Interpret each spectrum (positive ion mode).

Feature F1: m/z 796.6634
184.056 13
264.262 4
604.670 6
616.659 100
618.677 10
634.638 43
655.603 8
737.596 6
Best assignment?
The ion is C47H90NO8+. A better scan would help confirm this. It comes off at 3341 s.

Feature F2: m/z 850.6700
184.012 47
551.520 3
577.557 4 C38H73O3+
651.543 5 C40H76O4P+ (loss of C10H17NO3)
709.622 100 C44H86O4P+ (loss of C6H7NO3)
710.282 2
790.617 14 C47H85NO6P+ (loss of C3H8O)
791.638 9 C48H88O6P+ (loss of C2H5NO)
Which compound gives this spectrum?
Best ion formula, uncertain: C50H93NO7P+. A better scan would help confirm this. It comes off at 3343 s.

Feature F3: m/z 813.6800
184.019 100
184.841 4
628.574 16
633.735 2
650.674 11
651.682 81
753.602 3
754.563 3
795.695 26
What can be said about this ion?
Best ion formula, uncertain: C47H94N2O6P+. A better scan would help confirm this. It comes off at 3334 s.

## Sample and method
Organism or sample type: Homo sapiens
Mass spectrometer: LTQ Orbitrap Velos
Preparation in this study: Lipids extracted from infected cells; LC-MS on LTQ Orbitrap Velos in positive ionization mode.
Material: cells
Strain: 2B4
Method: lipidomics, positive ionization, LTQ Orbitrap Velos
Treatment: mock infection
Time: 60 h post-infection
Dose: MOI 5
Title: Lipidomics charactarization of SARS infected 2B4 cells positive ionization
Tags: proteomics
